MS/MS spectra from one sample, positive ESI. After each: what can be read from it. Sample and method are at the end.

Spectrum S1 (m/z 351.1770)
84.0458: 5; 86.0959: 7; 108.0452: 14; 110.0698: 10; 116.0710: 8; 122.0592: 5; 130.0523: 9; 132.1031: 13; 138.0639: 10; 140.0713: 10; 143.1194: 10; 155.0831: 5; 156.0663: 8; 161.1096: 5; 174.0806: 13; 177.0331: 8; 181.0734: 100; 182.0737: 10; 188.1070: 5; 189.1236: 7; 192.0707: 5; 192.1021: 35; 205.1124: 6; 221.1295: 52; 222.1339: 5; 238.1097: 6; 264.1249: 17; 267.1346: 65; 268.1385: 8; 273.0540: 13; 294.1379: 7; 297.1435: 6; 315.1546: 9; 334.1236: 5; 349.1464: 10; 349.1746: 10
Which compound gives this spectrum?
Ion C14H27N2O8+, likely [M+H]+ of C14H26N2O8; structure open. A better scan would help confirm this. (p = 0.82). RT 0.7 min.
Annotated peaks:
  m/z 84.0458 C4H6NO+
  m/z 86.0959 C5H12N+
  m/z 108.0452 C6H6NO+
  m/z 116.0710 C5H10NO2+
  m/z 130.0523 C5H8NO3+
  m/z 132.1031 C6H14NO2+
  m/z 140.0713 C7H10NO2+
  m/z 143.1194 C7H15N2O+
  m/z 155.0831 C7H11N2O2+
  m/z 156.0663 C7H10NO3+
  m/z 161.1096 C10H13N2+
  m/z 181.0734 C6H13O6+
  m/z 188.1070 C12H14NO+
  m/z 189.1236 C8H17N2O3+
  m/z 192.1021 C11H14NO2+
  m/z 221.1295 C12H17N2O2+
  m/z 238.1097 C12H16NO4+
  m/z 267.1346 C13H19N2O4+ loss of CH8O4
  m/z 315.1546 C14H23N2O6+ loss of 2 H2O

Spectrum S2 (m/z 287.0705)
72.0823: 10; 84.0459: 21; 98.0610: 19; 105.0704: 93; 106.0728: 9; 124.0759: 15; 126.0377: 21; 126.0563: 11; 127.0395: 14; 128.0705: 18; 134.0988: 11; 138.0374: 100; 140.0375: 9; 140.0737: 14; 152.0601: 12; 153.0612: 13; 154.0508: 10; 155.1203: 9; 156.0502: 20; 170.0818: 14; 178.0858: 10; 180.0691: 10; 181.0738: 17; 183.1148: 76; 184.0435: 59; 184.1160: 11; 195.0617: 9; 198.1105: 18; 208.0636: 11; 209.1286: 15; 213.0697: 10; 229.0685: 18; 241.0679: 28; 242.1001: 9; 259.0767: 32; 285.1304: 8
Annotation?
Ion formula probably C11H15N2O5S+. (p = 0.59). RT 0.8 min.
Annotated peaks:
  m/z 72.0823 C4H10N+
  m/z 84.0459 C4H6NO+
  m/z 98.0610 C5H8NO+
  m/z 105.0704 C8H9+
  m/z 124.0759 C7H10NO+
  m/z 126.0377 C6H8NS+
  m/z 126.0563 C6H8NO2+
  m/z 127.0395 C6H7O3+
  m/z 128.0705 C6H10NO2+
  m/z 134.0988 C9H12N+
  m/z 138.0374 C7H8NS+
  m/z 140.0375 C3H10NO3S+
  m/z 154.0508 C7H8NO3+
  m/z 155.1203 C8H15N2O+
  m/z 156.0502 C7H10NOS+
  m/z 170.0818 C8H12NO3+
  m/z 178.0858 C10H12NO2+
  m/z 183.1148 C9H15N2O2+
  m/z 184.0435 C8H10NO2S+
  m/z 195.0617 C9H11N2OS+ loss of C2H4O4
  m/z 213.0697 C9H13N2O2S+ loss of C2H2O3
  m/z 241.0679 C10H13N2O3S+ loss of CH2O2
  m/z 259.0767 C10H15N2O4S+ loss of CO

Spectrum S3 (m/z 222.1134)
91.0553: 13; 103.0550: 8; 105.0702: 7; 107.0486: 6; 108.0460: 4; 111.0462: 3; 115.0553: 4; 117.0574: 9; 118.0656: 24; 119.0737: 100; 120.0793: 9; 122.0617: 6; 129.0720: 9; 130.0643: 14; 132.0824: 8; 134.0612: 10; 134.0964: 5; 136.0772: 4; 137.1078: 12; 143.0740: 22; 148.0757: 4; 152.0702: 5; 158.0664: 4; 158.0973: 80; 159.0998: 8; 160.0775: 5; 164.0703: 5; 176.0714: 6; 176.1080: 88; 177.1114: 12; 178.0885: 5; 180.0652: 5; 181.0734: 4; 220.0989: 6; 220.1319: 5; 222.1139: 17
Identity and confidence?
Tentatively 2-(2-oxopropylamino)-3-phenylpropanoic acid, CC(=O)CNC(Cc1ccccc1)C(=O)O (C12H15NO3, [M+H]+). Class: Carboxylic acids and derivatives. (p = 0.61). RT 0.8 min.
Chance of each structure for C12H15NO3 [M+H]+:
  2-(2-oxopropylamino)-3-phenylpropanoic acid, CC(=O)CNC(Cc1ccccc1)C(=O)O 0.61
  none of these 0.39
Annotated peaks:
  m/z 91.0553 C7H7+
  m/z 103.0550 C8H7+
  m/z 105.0702 C8H9+
  m/z 107.0486 C7H7O+
  m/z 108.0460 C6H6NO+
  m/z 118.0656 C8H8N+
  m/z 122.0617 C7H8NO+
  m/z 129.0720 C10H9+ loss of C2H7NO3
  m/z 132.0824 C9H10N+ loss of C3H6O3
  m/z 134.0612 C8H8NO+ loss of C4H8O2
  m/z 134.0964 C9H12N+ loss of C3H4O3
  m/z 136.0772 C8H10NO+ loss of C4H6O2
  m/z 148.0757 C9H10NO+ loss of C3H6O2
  m/z 152.0702 C8H10NO2+ loss of C4H6O
  m/z 158.0973 C11H12N+ loss of CH2O2 + H2O
  m/z 160.0775 C10H10NO+ loss of C2H6O2
  m/z 164.0703 C9H10NO2+ loss of C3H6O
  m/z 176.0714 C10H10NO2+ loss of C2H6O
  m/z 176.1080 C11H14NO+ loss of CH2O2
  m/z 178.0885 C10H12NO2+ loss of C2H4O
  m/z 180.0652 C9H10NO3+ loss of C3H6
  m/z 222.1139 C12H16NO3+ (precursor)

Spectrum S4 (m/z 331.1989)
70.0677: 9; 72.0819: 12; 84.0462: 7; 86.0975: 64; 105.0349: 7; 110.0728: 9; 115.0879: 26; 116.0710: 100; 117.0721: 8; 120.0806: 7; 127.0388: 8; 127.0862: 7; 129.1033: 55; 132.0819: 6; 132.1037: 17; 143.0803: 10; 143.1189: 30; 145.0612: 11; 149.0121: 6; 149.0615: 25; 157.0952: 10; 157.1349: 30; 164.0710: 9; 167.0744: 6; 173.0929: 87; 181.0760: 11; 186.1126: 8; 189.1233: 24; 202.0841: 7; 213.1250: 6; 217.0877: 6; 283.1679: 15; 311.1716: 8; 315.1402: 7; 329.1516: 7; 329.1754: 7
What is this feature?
By mass alone: 132.0819 C9H10N+, 116.0710 C5H10NO2+, 115.0879 C5H11N2O+, 86.0975 C5H12N+, 84.0462 C4H6NO+, 72.0819 C4H10N+. Commonly read as 86.0975 (leucine or isoleucine immonium), though other structures fit. Tentative formulas, best first: C14H27N4O5+, score 0.08. RT 0.8 min.

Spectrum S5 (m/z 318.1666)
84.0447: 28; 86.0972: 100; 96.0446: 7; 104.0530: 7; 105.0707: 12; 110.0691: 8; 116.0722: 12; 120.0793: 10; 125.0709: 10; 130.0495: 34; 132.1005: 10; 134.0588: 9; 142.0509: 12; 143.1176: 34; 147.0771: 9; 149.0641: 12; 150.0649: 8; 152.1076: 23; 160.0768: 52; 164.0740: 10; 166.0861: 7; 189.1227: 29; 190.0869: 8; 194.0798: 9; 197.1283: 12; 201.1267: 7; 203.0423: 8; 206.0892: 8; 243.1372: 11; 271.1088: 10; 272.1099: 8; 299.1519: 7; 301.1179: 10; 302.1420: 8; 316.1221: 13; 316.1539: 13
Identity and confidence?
Ion C13H24N3O6+, likely [M+H]+ of C13H23N3O6; structure open. (p = 0.71). RT 0.8 min.
Chance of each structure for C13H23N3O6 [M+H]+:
  gamma-Glu-Leu-Gly, CC(C)CC(NC(=O)CCC(N)C(=O)O)C(=O)NCC(=O)O 0.39
  none of these 0.61
Annotated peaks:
  m/z 84.0447 C4H6NO+
  m/z 86.0972 C5H12N+
  m/z 96.0446 C5H6NO+
  m/z 105.0707 C8H9+
  m/z 116.0722 C5H10NO2+
  m/z 125.0709 C6H9N2O+
  m/z 130.0495 C5H8NO3+
  m/z 142.0509 C6H8NO3+
  m/z 143.1176 C7H15N2O+
  m/z 147.0771 C5H11N2O3+
  m/z 152.1076 C9H14NO+
  m/z 160.0768 C10H10NO+
  m/z 166.0861 C9H12NO2+
  m/z 190.0869 C11H12NO2+
  m/z 197.1283 C10H17N2O2+
  m/z 243.1372 C11H19N2O4+ loss of C2H5NO2

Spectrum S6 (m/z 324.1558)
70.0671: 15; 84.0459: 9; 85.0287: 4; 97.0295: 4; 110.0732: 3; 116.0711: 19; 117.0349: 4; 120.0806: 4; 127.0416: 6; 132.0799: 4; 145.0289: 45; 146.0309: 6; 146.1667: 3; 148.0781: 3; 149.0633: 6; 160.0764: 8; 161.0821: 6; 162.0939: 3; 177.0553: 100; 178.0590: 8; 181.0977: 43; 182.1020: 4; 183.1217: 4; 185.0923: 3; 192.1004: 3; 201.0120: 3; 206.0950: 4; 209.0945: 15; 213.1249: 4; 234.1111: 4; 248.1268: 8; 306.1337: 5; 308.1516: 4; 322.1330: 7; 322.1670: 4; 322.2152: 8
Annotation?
Ion C15H22N3O5+, likely [M+H]+ of C15H21N3O5; structure open. (p = 0.89). RT 0.8 min.
Chance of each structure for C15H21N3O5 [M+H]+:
  O=C1CCC(C(=O)N2CCCC2C(=O)N2CCCC2C(=O)O)N1 (in silico) 0.22
  none of these 0.78
Annotated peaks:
  m/z 70.0671 C4H8N+
  m/z 84.0459 C4H6NO+
  m/z 116.0711 C5H10NO2+
  m/z 117.0349 C8H5O+
  m/z 145.0289 C9H5O2+
  m/z 160.0764 C10H10NO+
  m/z 161.0821 C7H13O4+
  m/z 177.0553 C10H9O3+
  m/z 181.0977 C9H13N2O2+
  m/z 209.0945 C10H13N2O3+
  m/z 213.1249 C10H17N2O3+
  m/z 234.1111 C8H16N3O5+ loss of C7H6
  m/z 248.1268 C9H18N3O5+ loss of C6H4

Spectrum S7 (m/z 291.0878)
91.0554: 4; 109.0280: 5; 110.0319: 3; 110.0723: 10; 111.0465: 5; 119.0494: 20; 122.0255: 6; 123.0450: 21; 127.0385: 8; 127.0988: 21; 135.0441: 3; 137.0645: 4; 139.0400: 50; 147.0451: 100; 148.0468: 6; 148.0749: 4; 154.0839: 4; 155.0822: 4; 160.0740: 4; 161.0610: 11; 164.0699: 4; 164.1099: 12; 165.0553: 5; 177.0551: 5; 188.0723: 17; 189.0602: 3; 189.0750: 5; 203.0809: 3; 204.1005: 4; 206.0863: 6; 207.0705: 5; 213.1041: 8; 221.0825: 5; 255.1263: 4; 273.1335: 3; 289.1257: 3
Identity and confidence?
[M+H]+ of C15H14O6; a weak lead is epicatechin, Oc1cc(O)c2c(c1)OC(c1ccc(O)c(O)c1)C(O)C2 or something close to it. Class: Flavonoids. (p = 0.56). RT 0.9 min.
Chance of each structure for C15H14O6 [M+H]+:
  epicatechin, Oc1cc(O)c2c(c1)OC(c1ccc(O)c(O)c1)C(O)C2 0.36
  3`,4,4`,5,7-Pentahydroxyflavan, Oc1cc(O)c2c(c1)OC(c1ccc(O)c(O)c1)CC2O 0.15
  2-(2,3-dihydroxyphenyl)-3,4-dihydro-2H-chromene-3,5,7-triol, Oc1cc(O)c2c(c1)OC(c1cccc(O)c1O)C(O)C2 0.05
  none of these 0.44
Annotated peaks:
  m/z 91.0554 C7H7+
  m/z 109.0280 C6H5O2+
  m/z 119.0494 C8H7O+
  m/z 123.0450 C7H7O2+
  m/z 127.0385 C6H7O3+
  m/z 139.0400 C7H7O3+
  m/z 147.0451 C9H7O2+
  m/z 161.0610 C10H9O2+
  m/z 165.0553 C9H9O3+
  m/z 177.0551 C10H9O3+
  m/z 221.0825 C12H13O4+ loss of C3H2O2

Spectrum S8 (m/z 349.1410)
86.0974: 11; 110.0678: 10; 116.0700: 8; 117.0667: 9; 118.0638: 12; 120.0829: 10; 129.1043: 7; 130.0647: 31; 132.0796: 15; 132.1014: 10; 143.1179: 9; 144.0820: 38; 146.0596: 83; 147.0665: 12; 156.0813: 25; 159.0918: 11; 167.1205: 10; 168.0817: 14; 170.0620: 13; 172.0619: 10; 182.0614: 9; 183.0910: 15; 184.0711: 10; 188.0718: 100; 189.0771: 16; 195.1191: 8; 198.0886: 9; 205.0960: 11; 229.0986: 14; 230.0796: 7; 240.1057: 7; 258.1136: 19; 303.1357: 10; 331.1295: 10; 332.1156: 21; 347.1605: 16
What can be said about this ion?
Ion C17H21N2O6+, likely [M+H]+ of C17H20N2O6; structure open. (p = 0.76). RT 0.9 min.
Annotated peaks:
  m/z 86.0974 C5H12N+
  m/z 116.0700 C5H10NO2+
  m/z 117.0667 C4H9N2O2+
  m/z 120.0829 C8H10N+
  m/z 129.1043 C6H13N2O+
  m/z 130.0647 C9H8N+
  m/z 132.1014 C6H14NO2+
  m/z 143.1179 C7H15N2O+
  m/z 144.0820 C10H10N+
  m/z 146.0596 C9H8NO+
  m/z 147.0665 C6H11O4+
  m/z 156.0813 C11H10N+
  m/z 159.0918 C10H11N2+
  m/z 167.1205 C9H15N2O+
  m/z 168.0817 C12H10N+
  m/z 170.0620 C11H8NO+
  m/z 172.0619 C7H10NO4+
  m/z 182.0614 C12H8NO+
  m/z 188.0718 C11H10NO2+
  m/z 195.1191 C15H15+
  m/z 229.0986 C13H13N2O2+
  m/z 240.1057 C15H14NO2+
  m/z 258.1136 C15H16NO3+ loss of C2H5NO3
  m/z 303.1357 C16H19N2O4+ loss of CH2O2
  m/z 331.1295 C17H19N2O5+ loss of H2O
  m/z 332.1156 C17H18NO6+ loss of NH3

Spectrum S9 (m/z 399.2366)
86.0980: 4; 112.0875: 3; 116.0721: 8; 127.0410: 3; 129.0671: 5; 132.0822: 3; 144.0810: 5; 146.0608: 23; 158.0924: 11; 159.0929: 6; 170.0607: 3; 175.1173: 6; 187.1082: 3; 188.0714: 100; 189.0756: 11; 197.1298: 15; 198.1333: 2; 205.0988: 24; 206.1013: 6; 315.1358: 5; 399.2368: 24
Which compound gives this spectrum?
[M+H]+ of C17H30N6O5; a weak lead is Pyroglutamylisoleucylarginine, CCC(C)C(NC(=O)C1CCC(=O)N1)C(=O)NC(CCCN=C(N)N)C(=O)O or something close to it. (p = 0.65). RT 0.9 min.
Annotated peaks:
  m/z 116.0721 C5H10NO2+
  m/z 129.0671 C5H9N2O2+
  m/z 144.0810 C10H10N+
  m/z 146.0608 C9H8NO+
  m/z 159.0929 C10H11N2+
  m/z 188.0714 C11H10NO2+
  m/z 197.1298 C10H17N2O2+
  m/z 205.0988 C11H13N2O2+
  m/z 399.2368 C17H31N6O5+ (precursor)

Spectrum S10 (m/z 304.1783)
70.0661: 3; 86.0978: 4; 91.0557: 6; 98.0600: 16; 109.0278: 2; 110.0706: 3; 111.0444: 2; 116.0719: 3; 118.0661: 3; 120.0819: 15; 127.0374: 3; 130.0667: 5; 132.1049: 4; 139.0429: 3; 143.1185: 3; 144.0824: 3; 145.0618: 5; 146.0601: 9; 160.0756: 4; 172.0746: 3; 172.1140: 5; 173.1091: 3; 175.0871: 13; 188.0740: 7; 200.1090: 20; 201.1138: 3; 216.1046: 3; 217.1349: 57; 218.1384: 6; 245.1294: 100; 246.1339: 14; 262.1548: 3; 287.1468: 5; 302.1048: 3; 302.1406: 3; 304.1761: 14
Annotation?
[M+H]+ of C15H21N5O2; probably N=C(N)NCCCC1NC(=O)C(Cc2ccccc2)NC1=O or a near isomer. Class: Carboxylic acids and derivatives. (p = 0.73). RT 0.9 min.
Chance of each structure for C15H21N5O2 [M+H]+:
  N=C(N)NCCCC1NC(=O)C(Cc2ccccc2)NC1=O 0.73
  none of these 0.27
Annotated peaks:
  m/z 91.0557 C7H7+
  m/z 98.0600 C5H8NO+
  m/z 120.0819 C8H10N+
  m/z 130.0667 C9H8N+
  m/z 146.0601 C9H8NO+
  m/z 172.1140 C12H14N+
  m/z 175.0871 C10H11N2O+
  m/z 200.1090 C13H14NO+
  m/z 217.1349 C13H17N2O+ loss of C2H5N3O
  m/z 245.1294 C14H17N2O2+ loss of CH5N3
  m/z 304.1761 C15H22N5O2+ (precursor)

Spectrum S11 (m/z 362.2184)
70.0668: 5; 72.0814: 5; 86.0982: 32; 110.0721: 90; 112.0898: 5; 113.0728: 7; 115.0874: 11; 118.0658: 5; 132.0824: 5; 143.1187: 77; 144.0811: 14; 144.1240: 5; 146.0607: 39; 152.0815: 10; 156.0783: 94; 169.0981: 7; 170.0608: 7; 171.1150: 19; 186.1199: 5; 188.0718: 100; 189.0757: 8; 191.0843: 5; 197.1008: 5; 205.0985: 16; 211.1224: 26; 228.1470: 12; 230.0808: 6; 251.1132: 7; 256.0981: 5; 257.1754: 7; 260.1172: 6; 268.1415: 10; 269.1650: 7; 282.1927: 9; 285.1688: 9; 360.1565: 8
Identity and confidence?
By mass alone: 132.0824 C9H10N+, 115.0874 C5H11N2O+, 113.0728 C5H9N2O+, 86.0982 C5H12N+. Commonly read as 86.0982 (leucine or isoleucine immonium), though other structures fit. RT 0.9 min.

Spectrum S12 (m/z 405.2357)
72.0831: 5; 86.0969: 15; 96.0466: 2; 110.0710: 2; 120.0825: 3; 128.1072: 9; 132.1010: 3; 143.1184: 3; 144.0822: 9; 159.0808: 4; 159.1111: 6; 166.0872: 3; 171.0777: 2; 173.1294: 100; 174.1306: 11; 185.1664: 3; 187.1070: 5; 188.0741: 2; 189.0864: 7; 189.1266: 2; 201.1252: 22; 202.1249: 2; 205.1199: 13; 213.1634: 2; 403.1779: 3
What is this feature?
[M+H]+ of C17H32N4O7; a weak lead is CC(C)CC(NC(=O)C(NC(=O)C(N)CO)C(C)C)C(=O)NC(CO)C(=O)O or something close to it. Class: Polypeptides. (p = 0.52). RT 1.2 min.
Annotated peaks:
  m/z 86.0969 C5H12N+
  m/z 128.1072 C7H14NO+
  m/z 144.0822 C10H10N+
  m/z 173.1294 C8H17N2O2+
  m/z 201.1252 C9H17N2O3+
  m/z 205.1199 C8H17N2O4+

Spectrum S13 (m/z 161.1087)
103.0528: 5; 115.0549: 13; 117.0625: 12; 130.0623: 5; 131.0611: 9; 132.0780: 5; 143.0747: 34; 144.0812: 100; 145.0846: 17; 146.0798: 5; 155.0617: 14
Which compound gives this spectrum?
[M+H]+ of C10H12N2, probably Tryptamine, NCCc1c[nH]c2ccccc12. Class: Indoles and derivatives. (p = 0.80). RT 1.3 min.
Chance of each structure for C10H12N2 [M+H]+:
  Tryptamine, NCCc1c[nH]c2ccccc12 0.80
  none of these 0.20
Annotated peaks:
  m/z 115.0549 C9H7+ loss of CH6N2
  m/z 131.0611 C8H7N2+ loss of C2H6
  m/z 144.0812 C10H10N+ loss of NH3

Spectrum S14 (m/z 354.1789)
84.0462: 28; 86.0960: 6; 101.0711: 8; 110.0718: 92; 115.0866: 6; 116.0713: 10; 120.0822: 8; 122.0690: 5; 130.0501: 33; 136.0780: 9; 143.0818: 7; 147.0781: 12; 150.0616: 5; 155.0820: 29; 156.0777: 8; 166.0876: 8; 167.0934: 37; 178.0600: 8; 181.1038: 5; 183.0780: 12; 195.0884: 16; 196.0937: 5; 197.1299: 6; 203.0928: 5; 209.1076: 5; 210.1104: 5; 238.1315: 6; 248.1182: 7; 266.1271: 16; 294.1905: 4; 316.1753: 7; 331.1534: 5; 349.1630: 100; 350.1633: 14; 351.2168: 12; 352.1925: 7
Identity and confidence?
By mass alone: 120.0822 C8H10N+, 116.0713 C5H10NO2+, 115.0866 C5H11N2O+, 101.0711 C4H9N2O+, 86.0960 C5H12N+, 84.0462 C4H6NO+. Commonly read as 84.0462 (glutamate or glutamine fragment), though other structures fit. RT 1.4 min.

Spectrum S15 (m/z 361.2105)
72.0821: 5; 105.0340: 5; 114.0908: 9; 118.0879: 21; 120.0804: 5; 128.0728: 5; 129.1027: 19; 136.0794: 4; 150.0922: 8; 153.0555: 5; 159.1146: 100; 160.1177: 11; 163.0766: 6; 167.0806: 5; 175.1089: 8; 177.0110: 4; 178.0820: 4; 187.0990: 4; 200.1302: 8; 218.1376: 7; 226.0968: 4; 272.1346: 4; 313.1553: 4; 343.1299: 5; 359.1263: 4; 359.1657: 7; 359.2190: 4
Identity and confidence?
Ion formula probably C15H29N4O6+. (p = 0.66). RT 1.5 min.
Chance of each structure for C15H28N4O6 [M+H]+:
  CC(C)C(NC(=O)CNC(=O)C(NC(=O)C(N)CO)C(C)C)C(=O)O (in silico) 0.11
  none of these 0.89
Annotated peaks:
  m/z 72.0821 C4H10N+
  m/z 105.0340 C7H5O+
  m/z 118.0879 C5H12NO2+
  m/z 120.0804 C8H10N+
  m/z 128.0728 C6H10NO2+
  m/z 129.1027 C6H13N2O+
  m/z 150.0922 C9H12NO+
  m/z 153.0555 C8H9O3+
  m/z 159.1146 C7H15N2O2+
  m/z 163.0766 C10H11O2+
  m/z 175.1089 C7H15N2O3+
  m/z 178.0820 C5H12N3O4+
  m/z 200.1302 C10H18NO3+
  m/z 313.1553 C13H21N4O5+ loss of C2H8O

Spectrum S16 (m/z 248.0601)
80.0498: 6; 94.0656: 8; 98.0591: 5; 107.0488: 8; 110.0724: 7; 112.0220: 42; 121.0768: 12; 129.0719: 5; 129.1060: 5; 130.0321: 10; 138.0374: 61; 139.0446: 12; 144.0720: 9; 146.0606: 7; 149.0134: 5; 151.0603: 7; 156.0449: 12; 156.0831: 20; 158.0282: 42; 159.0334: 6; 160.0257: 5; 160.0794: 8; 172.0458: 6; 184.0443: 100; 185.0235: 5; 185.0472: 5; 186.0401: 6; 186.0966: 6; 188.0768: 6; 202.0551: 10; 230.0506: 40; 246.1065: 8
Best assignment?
Ion formula probably C9H14NO5S+. Class: Carboxylic acids and derivatives. (p = 0.67). RT 1.6 min.
Annotated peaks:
  m/z 80.0498 C5H6N+
  m/z 94.0656 C6H8N+
  m/z 107.0488 C7H7O+
  m/z 112.0220 C5H6NS+
  m/z 130.0321 C5H8NOS+
  m/z 138.0374 C7H8NS+
  m/z 139.0446 C4H11O3S+
  m/z 146.0606 C9H8NO+
  m/z 151.0603 C5H11O5+ loss of C4H3NS
  m/z 158.0282 C6H8NO2S+ loss of C3H6O3
  m/z 160.0257 C5H6NO5+ loss of C4H8S
  m/z 160.0794 C7H14NOS+ loss of C2O4
  m/z 184.0443 C8H10NO2S+ loss of CH2O2 + H2O
  m/z 186.0401 C7H8NO5+ loss of C2H6S
  m/z 202.0551 C8H12NO3S+ loss of CH2O2
  m/z 230.0506 C9H12NO4S+ loss of H2O

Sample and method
Source given for the study: food fermentation metagenome
MS platform: maXis
Preparation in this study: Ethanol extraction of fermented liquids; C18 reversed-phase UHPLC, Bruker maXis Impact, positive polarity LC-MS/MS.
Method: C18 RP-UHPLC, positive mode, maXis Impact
Material: Beer
Extract: ethanol
Food ontology: complex
Setting: beverage
Dataset: GFOP - Food - Plate3 fermentedLQ
Accession: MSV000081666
